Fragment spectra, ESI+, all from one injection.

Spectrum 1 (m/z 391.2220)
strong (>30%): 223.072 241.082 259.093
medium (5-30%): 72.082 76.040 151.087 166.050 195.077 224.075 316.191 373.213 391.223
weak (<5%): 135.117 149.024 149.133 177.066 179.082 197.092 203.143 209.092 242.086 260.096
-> Fragments with one fitting formula: 76.040 C2H6NO2+, 72.082 C4H10N+. It comes off at 36.8 min.

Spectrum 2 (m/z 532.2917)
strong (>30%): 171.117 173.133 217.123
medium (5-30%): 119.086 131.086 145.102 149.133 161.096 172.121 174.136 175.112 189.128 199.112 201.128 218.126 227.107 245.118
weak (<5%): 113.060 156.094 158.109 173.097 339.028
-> Fragments with one fitting formula: 173.133 C13H17+, 171.117 C13H15+, 145.102 C11H13+, 131.086 C10H11+, 119.086 C9H11+. It comes off at 36.7 min.

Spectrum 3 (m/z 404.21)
strong (>30%): 105.070 121.065 158.081 173.133 201.128
medium (5-30%): 69.034 70.066 93.071 106.074 112.076 119.086 128.071 129.055 131.086 140.071 147.065 173.096 174.136 202.131 203.143 226.217
weak (<5%): 119.050
-> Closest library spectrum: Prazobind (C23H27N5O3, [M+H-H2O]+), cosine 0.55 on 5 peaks; too weak to name it. Fragments with one fitting formula: 173.133 C13H17+, 131.086 C10H11+, 129.055 C6H9O3+, 128.071 C6H10NO2+, 121.065 C8H9O+, 119.086 C9H11+, 112.076 C6H10NO+, 105.070 C8H9+, 93.071 C7H9+, 70.066 C4H8N+, 69.034 C4H5O+. It comes off at 36.6 min.

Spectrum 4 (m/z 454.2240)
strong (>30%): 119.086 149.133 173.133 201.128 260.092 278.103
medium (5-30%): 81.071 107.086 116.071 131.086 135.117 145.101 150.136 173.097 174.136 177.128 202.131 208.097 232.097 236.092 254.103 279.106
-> Fragments with one fitting formula: 173.133 C13H17+, 145.101 C11H13+, 131.086 C10H11+, 119.086 C9H11+, 116.071 C5H10NO2+, 107.086 C8H11+, 81.071 C6H9+. It comes off at 36.8 min.

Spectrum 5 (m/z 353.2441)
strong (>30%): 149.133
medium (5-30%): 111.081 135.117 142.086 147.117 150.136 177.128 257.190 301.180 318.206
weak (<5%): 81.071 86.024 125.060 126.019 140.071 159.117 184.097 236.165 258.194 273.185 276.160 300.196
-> Fragments with one fitting formula: 147.117 C11H15+, 111.081 C7H11O+. It comes off at 36.7 min.

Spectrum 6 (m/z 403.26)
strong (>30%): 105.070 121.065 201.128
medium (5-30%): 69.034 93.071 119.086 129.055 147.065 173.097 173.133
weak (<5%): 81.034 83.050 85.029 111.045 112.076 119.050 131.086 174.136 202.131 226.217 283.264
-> Fragments with one fitting formula: 173.133 C13H17+, 129.055 C6H9O3+, 121.065 C8H9O+, 119.086 C9H11+, 105.070 C8H9+, 93.071 C7H9+, 69.034 C4H5O+. It comes off at 36.8 min.

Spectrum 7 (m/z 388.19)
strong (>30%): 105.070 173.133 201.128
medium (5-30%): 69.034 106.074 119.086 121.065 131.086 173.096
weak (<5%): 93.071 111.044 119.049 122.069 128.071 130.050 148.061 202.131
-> Fragments with one fitting formula: 173.133 C13H17+, 131.086 C10H11+, 121.065 C8H9O+, 119.086 C9H11+, 105.070 C8H9+, 69.034 C4H5O+. It comes off at 36.8 min.

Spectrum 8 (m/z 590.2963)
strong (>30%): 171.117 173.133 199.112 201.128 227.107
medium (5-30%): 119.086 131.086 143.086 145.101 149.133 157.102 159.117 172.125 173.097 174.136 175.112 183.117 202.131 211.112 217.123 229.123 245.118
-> Fragments with one fitting formula: 173.133 C13H17+, 171.117 C13H15+, 159.117 C12H15+, 157.102 C12H13+, 145.101 C11H13+, 143.086 C11H11+, 131.086 C10H11+, 119.086 C9H11+. It comes off at 36.6 min.

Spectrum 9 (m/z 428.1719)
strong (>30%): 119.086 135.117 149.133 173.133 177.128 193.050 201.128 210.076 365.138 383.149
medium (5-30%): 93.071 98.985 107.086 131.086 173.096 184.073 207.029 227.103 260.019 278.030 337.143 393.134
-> Fragments with one fitting formula: 173.133 C13H17+, 131.086 C10H11+, 119.086 C9H11+, 107.086 C8H11+, 93.071 C7H9+. It comes off at 36.7 min.

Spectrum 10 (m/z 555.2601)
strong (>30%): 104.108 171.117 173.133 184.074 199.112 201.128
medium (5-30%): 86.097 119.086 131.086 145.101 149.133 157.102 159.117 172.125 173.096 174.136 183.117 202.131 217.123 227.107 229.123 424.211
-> Fragments with one fitting formula: 173.133 C13H17+, 171.117 C13H15+, 159.117 C12H15+, 157.102 C12H13+, 145.101 C11H13+, 131.086 C10H11+, 119.086 C9H11+, 104.108 C5H14NO+, 86.097 C5H12N+. It comes off at 36.6 min.

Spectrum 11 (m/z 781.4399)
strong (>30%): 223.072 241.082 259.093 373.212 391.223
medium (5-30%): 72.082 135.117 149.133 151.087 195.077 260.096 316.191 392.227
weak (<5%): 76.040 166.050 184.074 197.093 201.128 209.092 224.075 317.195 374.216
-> Fragments with one fitting formula: 72.082 C4H10N+. It comes off at 36.8 min.

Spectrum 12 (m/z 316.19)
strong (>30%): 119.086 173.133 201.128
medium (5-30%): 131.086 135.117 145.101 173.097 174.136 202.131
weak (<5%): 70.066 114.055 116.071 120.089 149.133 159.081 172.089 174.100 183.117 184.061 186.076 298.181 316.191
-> Fragments with one fitting formula: 173.133 C13H17+, 145.101 C11H13+, 131.086 C10H11+, 119.086 C9H11+. It comes off at 36.7 min.

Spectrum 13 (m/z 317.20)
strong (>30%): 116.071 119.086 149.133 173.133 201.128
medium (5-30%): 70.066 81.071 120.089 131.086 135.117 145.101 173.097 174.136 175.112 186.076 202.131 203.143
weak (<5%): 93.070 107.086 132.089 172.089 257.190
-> Fragments with one fitting formula: 173.133 C13H17+, 145.101 C11H13+, 131.086 C10H11+, 119.086 C9H11+, 116.071 C5H10NO2+, 81.071 C6H9+, 70.066 C4H8N+. It comes off at 36.7 min.

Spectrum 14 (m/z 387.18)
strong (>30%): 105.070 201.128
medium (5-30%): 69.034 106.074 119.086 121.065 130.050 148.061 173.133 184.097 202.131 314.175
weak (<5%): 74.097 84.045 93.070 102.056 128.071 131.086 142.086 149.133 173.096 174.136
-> Fragments with one fitting formula: 173.133 C13H17+, 130.050 C5H8NO3+, 121.065 C8H9O+, 119.086 C9H11+, 105.070 C8H9+, 69.034 C4H5O+. It comes off at 36.6 min.

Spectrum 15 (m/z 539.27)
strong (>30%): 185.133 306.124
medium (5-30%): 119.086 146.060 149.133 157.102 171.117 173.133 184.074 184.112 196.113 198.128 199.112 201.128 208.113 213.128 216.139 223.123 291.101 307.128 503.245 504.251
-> Fragments with one fitting formula: 173.133 C13H17+, 171.117 C13H15+, 157.102 C12H13+, 119.086 C9H11+. It comes off at 36.7 min.

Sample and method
Organism or sample type: Aspergillus aculeatus
MS platform: Q Exactive
Study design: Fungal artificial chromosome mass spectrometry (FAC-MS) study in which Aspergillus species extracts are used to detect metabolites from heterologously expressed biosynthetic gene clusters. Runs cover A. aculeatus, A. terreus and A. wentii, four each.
Data set: FAC-MS A terreus
Accession: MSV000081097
